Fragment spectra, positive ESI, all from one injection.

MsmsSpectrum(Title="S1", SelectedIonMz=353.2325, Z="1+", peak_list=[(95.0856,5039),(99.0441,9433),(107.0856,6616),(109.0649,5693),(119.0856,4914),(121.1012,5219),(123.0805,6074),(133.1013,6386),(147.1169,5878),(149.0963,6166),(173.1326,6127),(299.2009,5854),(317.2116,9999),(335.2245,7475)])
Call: Ion C20H33O5+, likely [M+H]+ of C20H32O5; structure open. (p = 0.74). Retention time: 545 s.
Peak assignments: 317.2116 = C20H29O3+ (2 H2O lost); 299.2009 = C20H27O2+ (3 H2O lost); 173.1326 = C13H17+; 147.1169 = C11H15+; 119.0856 = C9H11+; 109.0649 = C7H9O+; 107.0856 = C8H11+; 99.0441 = C5H7O2+; 95.0856 = C7H11+

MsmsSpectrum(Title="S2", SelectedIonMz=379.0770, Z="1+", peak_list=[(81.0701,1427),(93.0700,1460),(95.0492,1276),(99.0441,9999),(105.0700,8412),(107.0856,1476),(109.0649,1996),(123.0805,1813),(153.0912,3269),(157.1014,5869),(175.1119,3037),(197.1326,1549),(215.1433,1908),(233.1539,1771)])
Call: Low-mass fragments fit 157.1014 C12H13+, 153.0912 C9H13O2+, 109.0649 C7H9O+, 107.0856 C8H11+, 105.0700 C8H9+, 99.0441 C5H7O2+, 95.0492 C6H7O+, 93.0700 C7H9+, 81.0701 C6H9+. Tentative formulas, best first: C16H20BrN4O2+ (score 0.43, explains 96%); C16H15N2O9+ (score 0.26, explains 87%); C19H20ClO4S+ (score 0.11, explains 96%). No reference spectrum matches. Retention time: 575 s.

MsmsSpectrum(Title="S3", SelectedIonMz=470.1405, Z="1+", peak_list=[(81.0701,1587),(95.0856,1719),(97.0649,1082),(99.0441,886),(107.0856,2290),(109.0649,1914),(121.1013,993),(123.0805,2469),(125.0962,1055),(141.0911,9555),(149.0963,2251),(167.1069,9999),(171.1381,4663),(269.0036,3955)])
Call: Tentative formulas, best first: C19H24N3O11+ (score 0.51, explains 97%). Top candidate: [M+H]+ of C19H23N3O11. Under C19H24N3O11+: main product ions: 269.0036 C9H5N2O8+, 171.1381 C10H19O2+, 167.1069 C10H15O2+, 141.0911 C8H13O2+, 125.0962 C8H13O+, 109.0649 C7H9O+, 107.0856 C8H11+, 99.0441 C5H7O2+, 97.0649 C6H9O+, 95.0856 C7H11+, 81.0701 C6H9+. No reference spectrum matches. Retention time: 561 s.

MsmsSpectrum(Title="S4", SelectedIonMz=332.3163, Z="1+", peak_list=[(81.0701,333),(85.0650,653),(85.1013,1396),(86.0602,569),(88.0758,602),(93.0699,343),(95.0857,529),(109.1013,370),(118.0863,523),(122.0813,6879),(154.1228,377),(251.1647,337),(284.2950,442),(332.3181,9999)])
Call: Tentative composition C19H42NO3+. (p = 0.67). Retention time: 576 s.
Peak assignments: 332.3181 = C19H42NO3+ (precursor); 284.2950 = C18H38NO+ (CH4O2 lost); 154.1228 = C9H16NO+; 122.0813 = C4H12NO3+; 118.0863 = C5H12NO2+; 109.1013 = C8H13+; 95.0857 = C7H11+; 93.0699 = C7H9+; 88.0758 = C4H10NO+; 86.0602 = C4H8NO+; 85.1013 = C6H13+; 85.0650 = C5H9O+; 81.0701 = C6H9+

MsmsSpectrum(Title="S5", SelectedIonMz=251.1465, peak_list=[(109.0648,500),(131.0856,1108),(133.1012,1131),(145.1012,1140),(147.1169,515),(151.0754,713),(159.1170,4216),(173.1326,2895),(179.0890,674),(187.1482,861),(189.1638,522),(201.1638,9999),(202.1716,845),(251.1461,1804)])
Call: Tentative composition C15H23OS+. (p = 0.66). Retention time: 547 s.
Peak assignments: 251.1461 = C15H23OS+ (precursor); 201.1638 = C15H21+ (H2OS lost); 189.1638 = C14H21+ (CH2OS lost); 187.1482 = C14H19+ (CH4OS lost); 179.0890 = C11H15S+ (C4H8O lost); 173.1326 = C13H17+ (C2H6OS lost); 159.1170 = C12H15+ (C3H8OS lost); 147.1169 = C11H15+; 145.1012 = C11H13+; 131.0856 = C10H11+; 109.0648 = C7H9O+

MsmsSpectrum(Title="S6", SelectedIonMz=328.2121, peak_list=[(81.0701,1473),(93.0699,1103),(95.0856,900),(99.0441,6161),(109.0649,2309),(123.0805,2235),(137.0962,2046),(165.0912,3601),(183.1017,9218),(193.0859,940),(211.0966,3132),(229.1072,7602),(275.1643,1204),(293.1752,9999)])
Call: The ion is C17H30NO5+. A better scan would help confirm this. (p = 0.95). Retention time: 542 s.
Peak assignments: 293.1752 = C17H25O4+ (H2O + NH3 lost); 275.1643 = C17H23O3+ (2 H2O + NH3 lost); 229.1072 = C11H17O5+ (C6H13N lost); 211.0966 = C11H15O4+; 183.1017 = C10H15O3+; 165.0912 = C10H13O2+; 137.0962 = C9H13O+; 109.0649 = C7H9O+; 99.0441 = C5H7O2+; 95.0856 = C7H11+; 93.0699 = C7H9+; 81.0701 = C6H9+

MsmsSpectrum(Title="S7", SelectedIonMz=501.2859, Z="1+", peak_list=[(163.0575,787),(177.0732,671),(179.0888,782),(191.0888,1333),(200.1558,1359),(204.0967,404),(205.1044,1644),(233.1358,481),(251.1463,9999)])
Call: The ion at 251.1463 would be the monomer if this is a proton-bound dimer. Tentative formulas, best first: C30H45O2S2+ (score 0.11, explains 100%). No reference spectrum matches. Retention time: 564 s.

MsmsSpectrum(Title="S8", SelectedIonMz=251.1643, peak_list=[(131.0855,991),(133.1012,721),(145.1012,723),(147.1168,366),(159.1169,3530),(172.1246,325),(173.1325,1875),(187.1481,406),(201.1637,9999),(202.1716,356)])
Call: The ion is C15H23O3+. Retention time: 549 s.

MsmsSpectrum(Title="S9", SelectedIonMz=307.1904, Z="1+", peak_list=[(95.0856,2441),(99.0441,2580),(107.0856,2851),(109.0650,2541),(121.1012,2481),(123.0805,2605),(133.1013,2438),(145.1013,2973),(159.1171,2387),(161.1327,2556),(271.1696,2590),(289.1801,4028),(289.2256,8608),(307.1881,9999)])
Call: Precursor loses H2O to 289.1801, 2 H2O to 271.1696, C6H10O4 to 161.1327. Low-mass fragments fit 161.1327 C12H17+, 159.1171 C12H15+, 145.1013 C11H13+, 109.0650 C7H9O+, 107.0856 C8H11+, 99.0441 C5H7O2+, 95.0856 C7H11+. No formula scored well. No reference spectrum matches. Retention time: 543 s.

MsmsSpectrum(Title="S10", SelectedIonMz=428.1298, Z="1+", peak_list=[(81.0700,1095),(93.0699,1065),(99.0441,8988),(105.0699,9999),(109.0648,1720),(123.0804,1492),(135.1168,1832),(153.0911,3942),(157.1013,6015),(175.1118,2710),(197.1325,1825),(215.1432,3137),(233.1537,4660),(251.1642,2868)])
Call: Low-mass fragments fit 157.1013 C12H13+, 135.1168 C10H15+, 109.0648 C7H9O+, 105.0699 C8H9+, 99.0441 C5H7O2+, 93.0699 C7H9+, 81.0700 C6H9+. No formula scored well. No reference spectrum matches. Retention time: 575 s.

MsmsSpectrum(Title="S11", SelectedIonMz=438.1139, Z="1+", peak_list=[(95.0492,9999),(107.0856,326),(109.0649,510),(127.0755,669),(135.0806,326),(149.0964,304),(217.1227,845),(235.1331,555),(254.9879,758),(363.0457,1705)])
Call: Low-mass fragments fit 127.0755 C7H11O2+, 109.0649 C7H9O+, 95.0492 C6H7O+. Tentative formulas, best first: C14H26NNaO11P+ (score 0.21, explains 100%). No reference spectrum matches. Retention time: 561 s.

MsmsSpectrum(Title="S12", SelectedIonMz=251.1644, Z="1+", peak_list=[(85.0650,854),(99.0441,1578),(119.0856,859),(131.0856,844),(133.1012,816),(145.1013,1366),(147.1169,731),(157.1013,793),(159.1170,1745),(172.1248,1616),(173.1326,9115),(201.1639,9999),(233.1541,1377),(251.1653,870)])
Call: Ion C15H23O3+, likely [M+H]+ of C15H22O3; structure open. (p = 0.84). Retention time: 555 s.
Peak assignments: 251.1653 = C15H23O3+ (precursor); 233.1541 = C15H21O2+ (H2O lost); 173.1326 = C13H17+ (C2H6O3 lost); 172.1248 = C13H16+•; 159.1170 = C12H15+ (C3H8O3 lost); 157.1013 = C12H13+ (C3H10O3 lost); 147.1169 = C11H15+; 145.1013 = C11H13+; 131.0856 = C10H11+; 119.0856 = C9H11+; 99.0441 = C5H7O2+; 85.0650 = C5H9O+

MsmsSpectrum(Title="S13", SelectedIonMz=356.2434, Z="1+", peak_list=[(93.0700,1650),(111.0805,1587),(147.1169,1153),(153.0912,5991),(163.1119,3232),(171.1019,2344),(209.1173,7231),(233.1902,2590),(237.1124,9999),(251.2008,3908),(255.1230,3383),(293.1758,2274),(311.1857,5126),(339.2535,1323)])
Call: Ion C19H34NO5+, likely [M+NH4]+ of C19H30O5; structure open. (p = 0.75). Retention time: 563 s.
Peak assignments: 311.1857 = C17H27O5+ (C2H7N lost); 293.1758 = C17H25O4+ (C2H9NO lost); 255.1230 = C13H19O5+; 251.2008 = C16H27O2+; 233.1902 = C16H25O+; 209.1173 = C12H17O3+; 171.1019 = C9H15O3+; 163.1119 = C11H15O+; 153.0912 = C9H13O2+; 147.1169 = C11H15+; 111.0805 = C7H11O+; 93.0700 = C7H9+

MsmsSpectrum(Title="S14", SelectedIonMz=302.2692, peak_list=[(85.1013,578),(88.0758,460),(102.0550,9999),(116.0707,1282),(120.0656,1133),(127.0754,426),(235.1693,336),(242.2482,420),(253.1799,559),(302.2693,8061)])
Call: [M+H]+ of C17H35NO3; probably CCCCCCCCCCCCCNC(C(=O)O)C(C)O or a near isomer. (p = 0.76). Retention time: 546 s.
Possible structures for C17H35NO3 [M+H]+ (probability): CCCCCCCCCCCCCNC(C(=O)O)C(C)O, p=22%; not listed, p=78%
Peak assignments: 302.2693 = C17H36NO3+ (precursor); 242.2482 = C15H32NO+ (C2H4O2 lost); 127.0754 = C7H11O2+; 120.0656 = C4H10NO3+; 116.0707 = C5H10NO2+; 102.0550 = C4H8NO2+; 88.0758 = C4H10NO+; 85.1013 = C6H13+

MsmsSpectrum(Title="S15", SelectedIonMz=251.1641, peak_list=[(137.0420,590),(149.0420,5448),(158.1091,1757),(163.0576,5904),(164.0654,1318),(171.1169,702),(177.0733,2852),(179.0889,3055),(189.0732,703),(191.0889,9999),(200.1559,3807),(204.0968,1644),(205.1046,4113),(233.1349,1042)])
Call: Tentative composition C15H23O3+. A better scan would help confirm this. Much of the strong signal is not assigned to this ion. Retention time: 574 s.

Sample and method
Source given for the study: environmental samples
Instrument: Q Exactive
Study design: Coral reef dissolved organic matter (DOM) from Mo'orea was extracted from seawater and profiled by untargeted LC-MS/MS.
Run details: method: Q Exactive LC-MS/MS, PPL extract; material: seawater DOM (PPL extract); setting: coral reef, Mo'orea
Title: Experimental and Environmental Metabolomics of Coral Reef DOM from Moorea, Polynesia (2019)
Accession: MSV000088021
